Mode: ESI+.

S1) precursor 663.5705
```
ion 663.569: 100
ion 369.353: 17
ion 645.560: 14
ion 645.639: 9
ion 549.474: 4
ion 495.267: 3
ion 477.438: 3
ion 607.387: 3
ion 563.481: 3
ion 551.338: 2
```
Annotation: Likely formula C45H74O3 ([M+H]+, ion C45H75O3+). (p = 0.88). Eluted at 8.8 min.
Assigned peaks: 369.353 C27H45+; 563.481 C39H63O2+; 645.560 C45H73O2+; 663.569 precursor

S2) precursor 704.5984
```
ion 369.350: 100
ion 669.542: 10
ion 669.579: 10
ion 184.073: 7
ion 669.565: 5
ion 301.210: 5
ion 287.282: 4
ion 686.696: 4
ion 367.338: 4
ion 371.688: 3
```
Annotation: Probably CE 20:5;O, C47H74O3, as [M+NH4]+. (p = 0.90). Eluted at 9.0 min.
Assigned peaks: 369.350 C27H45+; 669.565 C47H73O2+

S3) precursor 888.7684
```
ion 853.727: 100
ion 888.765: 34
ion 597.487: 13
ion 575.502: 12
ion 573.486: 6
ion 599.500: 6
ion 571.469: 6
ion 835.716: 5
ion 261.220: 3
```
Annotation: Likely formula C55H98O7 ([M+NH4]+, ion C55H102NO7+). Likely class: Glycerolipids. (p = 0.99). Eluted at 9.0 min.
Assigned peaks: 571.469 C37H63O4+; 573.486 C37H65O4+; 575.502 C37H67O4+; 599.500 C39H67O4+; 835.716 C55H95O5+; 853.727 C55H97O6+; 888.765 precursor

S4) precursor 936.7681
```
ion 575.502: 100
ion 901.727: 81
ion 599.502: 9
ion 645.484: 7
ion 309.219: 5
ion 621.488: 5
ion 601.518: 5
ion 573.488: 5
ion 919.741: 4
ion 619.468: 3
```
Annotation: Best ion formula, uncertain: C59H102NO7+. Eluted at 9.0 min.
Assigned peaks: 309.219 C22H29O+; 573.488 C37H65O4+; 575.502 C37H67O4+; 599.502 C39H67O4+; 601.518 C39H69O4+; 621.488 C41H65O4+; 901.727 C59H97O6+

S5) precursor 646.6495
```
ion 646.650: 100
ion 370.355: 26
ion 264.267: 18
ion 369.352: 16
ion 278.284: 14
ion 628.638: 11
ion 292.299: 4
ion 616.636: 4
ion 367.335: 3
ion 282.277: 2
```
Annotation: Best ion formula, uncertain: C43H84NO2+. (p = 0.73). Eluted at 9.1 min.
Assigned peaks: 264.267 C18H34N+; 278.284 C19H36N+; 282.277 C18H36NO+; 292.299 C20H38N+; 616.636 C42H82NO+; 628.638 C43H82NO+; 646.650 precursor

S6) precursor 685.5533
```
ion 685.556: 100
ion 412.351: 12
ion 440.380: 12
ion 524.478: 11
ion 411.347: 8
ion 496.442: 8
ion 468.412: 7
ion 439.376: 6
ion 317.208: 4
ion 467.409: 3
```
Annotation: Ion formula C45H74NaO3+; adduct and structure open. This ion alone may not settle the call. Eluted at 9.1 min.

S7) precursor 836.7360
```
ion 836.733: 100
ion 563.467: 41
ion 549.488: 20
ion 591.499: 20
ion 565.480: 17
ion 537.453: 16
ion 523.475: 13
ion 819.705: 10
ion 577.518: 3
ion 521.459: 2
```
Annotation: Likely formula C51H94O7 ([M+NH4]+, ion C51H98NO7+). (p = 0.99). Eluted at 9.2 min.
Assigned peaks: 521.459 C33H61O4+; 523.475 C33H63O4+; 537.453 C33H61O5+; 549.488 C35H65O4+; 563.467 C35H63O5+; 565.480 C35H65O5+; 577.518 C37H69O4+; 591.499 C37H67O5+; 819.705 C51H95O7+; 836.733 precursor

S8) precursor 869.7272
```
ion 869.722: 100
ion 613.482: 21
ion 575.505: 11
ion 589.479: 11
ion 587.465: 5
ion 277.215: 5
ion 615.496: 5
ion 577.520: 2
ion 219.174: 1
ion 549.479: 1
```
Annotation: Best ion formula, uncertain: C55H97O7+. Eluted at 9.2 min.
Assigned peaks: 277.215 C18H29O2+; 575.505 C37H67O4+; 577.520 C37H69O4+; 587.465 C37H63O5+; 589.479 C37H65O5+; 613.482 C39H65O5+; 615.496 C39H67O5+; 869.722 precursor

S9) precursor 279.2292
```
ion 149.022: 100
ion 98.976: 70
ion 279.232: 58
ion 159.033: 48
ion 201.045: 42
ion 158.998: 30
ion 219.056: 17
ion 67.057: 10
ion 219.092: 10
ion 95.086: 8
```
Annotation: Not annotated. Eluted at 9.3 min.

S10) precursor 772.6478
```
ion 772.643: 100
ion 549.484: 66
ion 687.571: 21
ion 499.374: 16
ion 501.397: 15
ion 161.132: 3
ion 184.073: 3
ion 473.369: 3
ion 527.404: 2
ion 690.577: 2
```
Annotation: Best ion formula, uncertain: C48H86NO6+. Eluted at 9.3 min.
Assigned peaks: 161.132 C12H17+; 499.374 C32H51O4+; 501.397 C32H53O4+; 549.484 C35H65O4+; 687.571 C47H75O3+; 772.643 precursor

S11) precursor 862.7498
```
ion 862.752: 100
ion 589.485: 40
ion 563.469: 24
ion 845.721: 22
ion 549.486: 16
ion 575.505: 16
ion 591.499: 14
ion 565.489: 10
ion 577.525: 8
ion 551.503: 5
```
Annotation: Likely formula C53H96O7 ([M+NH4]+, ion C53H100NO7+). (p = 0.99). Eluted at 9.3 min.
Assigned peaks: 549.486 C35H65O4+; 551.503 C35H67O4+; 563.469 C35H63O5+; 575.505 C37H67O4+; 589.485 C37H65O5+; 591.499 C37H67O5+; 845.721 C53H97O7+; 862.752 precursor

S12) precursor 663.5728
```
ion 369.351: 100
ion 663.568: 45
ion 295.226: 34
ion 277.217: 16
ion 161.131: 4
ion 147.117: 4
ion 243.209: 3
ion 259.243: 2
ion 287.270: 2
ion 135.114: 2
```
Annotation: Likely formula C45H74O3 ([M+H]+, ion C45H75O3+). Likely class: Steroids and steroid derivatives. (p = 1.00). Eluted at 9.4 min.
Possible structures for C45H74O3 [M+H]+ (probability): CCCCCc1oc(CCCCCCC(=O)OC2CCC3(C)C(=CCC4C3CCC3(C)C(C(C)CCCC(C)C)CCC43)C2)c(C)c1C, p=14%; other, p=86%
Assigned peaks: 277.217 C18H29O2+; 295.226 C18H31O3+; 369.351 C27H45+; 663.568 precursor

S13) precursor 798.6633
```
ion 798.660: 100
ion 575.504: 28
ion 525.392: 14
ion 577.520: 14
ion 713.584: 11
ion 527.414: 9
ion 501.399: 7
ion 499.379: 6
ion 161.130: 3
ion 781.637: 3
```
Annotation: Best ion formula, uncertain: C50H88NO6+. (p = 0.89). Eluted at 9.4 min.
Assigned peaks: 499.379 C32H51O4+; 525.392 C34H53O4+; 575.504 C37H67O4+; 577.520 C37H69O4+; 713.584 C49H77O3+; 781.637 C50H85O6+; 798.660 precursor

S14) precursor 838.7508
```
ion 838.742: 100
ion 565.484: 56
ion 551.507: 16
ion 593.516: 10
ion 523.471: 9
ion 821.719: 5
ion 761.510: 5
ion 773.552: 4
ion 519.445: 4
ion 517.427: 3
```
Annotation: Likely formula C51H96O7 ([M+NH4]+, ion C51H100NO7+). (p = 0.71). Eluted at 9.4 min.
Assigned peaks: 523.471 C33H63O4+; 551.507 C35H67O4+; 565.484 C35H65O5+; 593.516 C37H69O5+; 821.719 C51H97O7+; 838.742 precursor

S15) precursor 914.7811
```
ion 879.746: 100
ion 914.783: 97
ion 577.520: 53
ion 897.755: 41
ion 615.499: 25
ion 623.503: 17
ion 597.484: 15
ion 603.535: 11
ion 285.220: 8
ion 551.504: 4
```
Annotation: Best ion formula, uncertain: C57H104NO7+. Eluted at 9.4 min.
Assigned peaks: 285.220 C20H29O+; 577.520 C37H69O4+; 597.484 C39H65O4+; 603.535 C39H71O4+; 615.499 C39H67O5+; 879.746 C57H99O6+; 897.755 C57H101O7+; 914.783 precursor

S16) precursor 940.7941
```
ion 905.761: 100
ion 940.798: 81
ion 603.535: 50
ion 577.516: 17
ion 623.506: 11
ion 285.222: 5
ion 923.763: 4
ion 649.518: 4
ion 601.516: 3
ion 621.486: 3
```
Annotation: Best ion formula, uncertain: C59H106NO7+. Eluted at 9.4 min.
Assigned peaks: 285.222 C20H29O+; 577.516 C37H69O4+; 603.535 C39H71O4+; 623.506 C41H67O4+; 905.761 C59H101O6+; 923.763 C59H103O7+; 940.798 precursor

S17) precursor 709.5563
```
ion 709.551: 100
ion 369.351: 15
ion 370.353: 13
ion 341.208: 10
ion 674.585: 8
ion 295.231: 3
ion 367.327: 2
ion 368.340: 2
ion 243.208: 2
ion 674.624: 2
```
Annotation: A weak lead: CE 20:5;O, C47H74O3, [M+Na]+. This ion alone may not settle the call. (p = 0.67). Eluted at 9.4 min.

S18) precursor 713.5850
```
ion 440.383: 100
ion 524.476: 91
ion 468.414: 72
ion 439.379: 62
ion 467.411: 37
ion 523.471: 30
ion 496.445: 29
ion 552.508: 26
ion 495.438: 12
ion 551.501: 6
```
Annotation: Ion formula C47H78NaO3+; adduct and structure open. This ion alone may not settle the call. Some main peaks are unassigned, so the spectrum may be mixed. Eluted at 9.5 min.

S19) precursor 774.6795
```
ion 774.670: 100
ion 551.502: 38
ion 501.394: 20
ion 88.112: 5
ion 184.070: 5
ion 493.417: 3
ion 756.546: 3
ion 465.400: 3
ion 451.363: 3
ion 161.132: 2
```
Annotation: Low-mass fragments fit 161.132 C12H17+, 88.112 C5H14N+. Eluted at 9.5 min.

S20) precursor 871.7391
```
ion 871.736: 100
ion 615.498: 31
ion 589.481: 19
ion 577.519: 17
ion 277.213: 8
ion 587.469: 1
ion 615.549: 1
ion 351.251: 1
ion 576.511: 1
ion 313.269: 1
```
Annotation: Best ion formula, uncertain: C55H99O7+. Eluted at 9.5 min.
Assigned peaks: 577.519 C37H69O4+; 589.481 C37H65O5+; 615.498 C39H67O5+; 871.736 precursor

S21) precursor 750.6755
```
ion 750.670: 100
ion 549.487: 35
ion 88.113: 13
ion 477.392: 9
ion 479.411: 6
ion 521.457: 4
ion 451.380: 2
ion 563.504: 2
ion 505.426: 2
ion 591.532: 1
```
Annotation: Low-mass fragments fit 88.113 C5H14N+. Candidate ion formulas, none certain: C43H93NO6P+, score 0.42. Eluted at 9.5 min.

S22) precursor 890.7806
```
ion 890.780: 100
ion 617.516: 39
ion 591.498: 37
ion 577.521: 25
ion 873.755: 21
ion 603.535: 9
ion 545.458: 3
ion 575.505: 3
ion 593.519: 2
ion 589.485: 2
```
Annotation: Best ion formula, uncertain: C55H104NO7+. Eluted at 9.6 min.
Assigned peaks: 545.458 C35H61O4+; 575.505 C37H67O4+; 577.521 C37H69O4+; 589.485 C37H65O5+; 591.498 C37H67O5+; 603.535 C39H71O4+; 617.516 C39H69O5+; 873.755 C55H101O7+; 890.780 precursor

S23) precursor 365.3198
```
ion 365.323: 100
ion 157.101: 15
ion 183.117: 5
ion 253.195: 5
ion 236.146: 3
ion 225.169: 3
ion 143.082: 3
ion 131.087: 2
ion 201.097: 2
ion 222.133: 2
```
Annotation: Low-mass fragments fit 157.101 C12H13+. Candidate ion formulas, none certain: C27H41+, score 0.31. Eluted at 9.6 min.

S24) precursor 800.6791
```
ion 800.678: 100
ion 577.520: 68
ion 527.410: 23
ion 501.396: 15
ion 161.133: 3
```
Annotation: Best ion formula, uncertain: C50H90NO6+. (p = 0.83). Eluted at 9.6 min.
Assigned peaks: 161.133 C12H17+; 501.396 C32H53O4+; 527.410 C34H55O4+; 800.678 precursor

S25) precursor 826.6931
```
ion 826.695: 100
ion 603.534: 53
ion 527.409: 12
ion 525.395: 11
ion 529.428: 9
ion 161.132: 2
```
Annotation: Best ion formula, uncertain: C52H92NO6+. Eluted at 9.7 min.
Assigned peaks: 161.132 C12H17+; 525.395 C34H53O4+; 527.409 C34H55O4+; 529.428 C34H57O4+; 603.534 C39H71O4+; 826.695 precursor

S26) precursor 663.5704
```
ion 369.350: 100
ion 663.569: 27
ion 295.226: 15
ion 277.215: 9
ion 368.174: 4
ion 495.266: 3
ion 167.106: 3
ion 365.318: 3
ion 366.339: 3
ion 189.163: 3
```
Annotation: Likely formula C45H74O3 ([M+H]+, ion C45H75O3+). (p = 0.97). Eluted at 9.8 min.
Possible structures for C45H74O3 [M+H]+ (probability): CCCCCc1oc(CCCCCCC(=O)OC2CCC3(C)C(=CCC4C3CCC3(C)C(C(C)CCCC(C)C)CCC43)C2)c(C)c1C, p=14%; other, p=86%
Assigned peaks: 277.215 C18H29O2+; 295.226 C18H31O3+; 369.350 C27H45+; 663.569 precursor

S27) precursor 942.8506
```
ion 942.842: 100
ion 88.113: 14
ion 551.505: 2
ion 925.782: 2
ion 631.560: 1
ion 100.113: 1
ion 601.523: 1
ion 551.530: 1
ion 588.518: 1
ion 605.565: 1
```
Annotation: Low-mass fragments fit 100.113 C6H14N+, 88.113 C5H14N+. Eluted at 10.3 min.

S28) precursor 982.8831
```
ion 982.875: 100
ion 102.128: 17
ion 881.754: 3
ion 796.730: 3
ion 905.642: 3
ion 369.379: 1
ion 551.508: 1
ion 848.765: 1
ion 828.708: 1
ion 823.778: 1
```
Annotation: Best ion formula, uncertain: C63H116NO6+. A better scan would help confirm this. (p = 0.80). Eluted at 10.3 min.
Assigned peaks: 823.778 C52H103O6+; 828.708 C52H94NO6+; 848.765 C53H102NO6+; 881.754 C57H101O6+; 982.875 precursor

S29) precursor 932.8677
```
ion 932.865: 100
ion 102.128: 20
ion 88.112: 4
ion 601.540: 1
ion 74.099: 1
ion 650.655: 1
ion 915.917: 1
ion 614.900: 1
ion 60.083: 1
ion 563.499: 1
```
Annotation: Best ion formula, uncertain: C59H114NO6+. A better scan would help confirm this. (p = 0.79). Eluted at 10.4 min.
Assigned peaks: 601.540 C36H73O6+; 932.865 precursor

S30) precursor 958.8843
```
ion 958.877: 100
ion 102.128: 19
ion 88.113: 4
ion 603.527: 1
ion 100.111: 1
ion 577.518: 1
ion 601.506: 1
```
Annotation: Best ion formula, uncertain: C61H116NO6+. A better scan would help confirm this. (p = 0.81). Eluted at 10.5 min.

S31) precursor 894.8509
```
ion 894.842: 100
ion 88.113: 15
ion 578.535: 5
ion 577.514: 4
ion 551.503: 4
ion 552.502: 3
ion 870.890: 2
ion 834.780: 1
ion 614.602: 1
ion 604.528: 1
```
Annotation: Best ion formula, uncertain: C56H112NO6+. A better scan would help confirm this. (p = 0.71). Eluted at 10.6 min.
Assigned peaks: 551.503 C35H67O4+; 552.502 C34H66NO4+; 614.602 C38H80NO4+; 894.842 precursor

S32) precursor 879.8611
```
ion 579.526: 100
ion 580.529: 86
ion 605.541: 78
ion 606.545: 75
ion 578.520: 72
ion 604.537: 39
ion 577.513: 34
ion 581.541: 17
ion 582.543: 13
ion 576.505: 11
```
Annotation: Best ion formula, uncertain: C56H112NO5+. What was isolated is the M+1 isotope of that ion. Eluted at 10.6 min.

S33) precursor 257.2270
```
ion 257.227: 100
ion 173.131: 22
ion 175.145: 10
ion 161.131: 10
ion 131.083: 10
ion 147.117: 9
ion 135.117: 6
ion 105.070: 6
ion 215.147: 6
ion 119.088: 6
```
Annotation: [M+H-2H2O]+ of C19H32O2; best candidate, uncertain: Androstane-3,17-diol, CC12CCC3C(CCC4CC(O)CCC43C)C1CCC2O. (p = 0.65). Eluted at 10.7 min.
Possible structures for C19H32O2 [M+H-2H2O]+ (probability): Androstane-3,17-diol, CC12CCC3C(CCC4CC(O)CCC43C)C1CCC2O, p=65%; other, p=35%
Assigned peaks: 105.070 C8H9+; 135.117 C10H15+; 147.117 C11H15+; 161.131 C12H17+; 173.131 C13H17+; 257.227 precursor

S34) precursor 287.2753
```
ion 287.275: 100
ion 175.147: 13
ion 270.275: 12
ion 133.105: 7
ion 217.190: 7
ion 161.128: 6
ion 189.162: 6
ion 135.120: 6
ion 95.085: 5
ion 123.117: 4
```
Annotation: Best ion formula, uncertain: C21H35+. A better scan would help confirm this. Eluted at 10.7 min.

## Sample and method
Organism or sample type: Homo sapiens
Material: plasma
Project: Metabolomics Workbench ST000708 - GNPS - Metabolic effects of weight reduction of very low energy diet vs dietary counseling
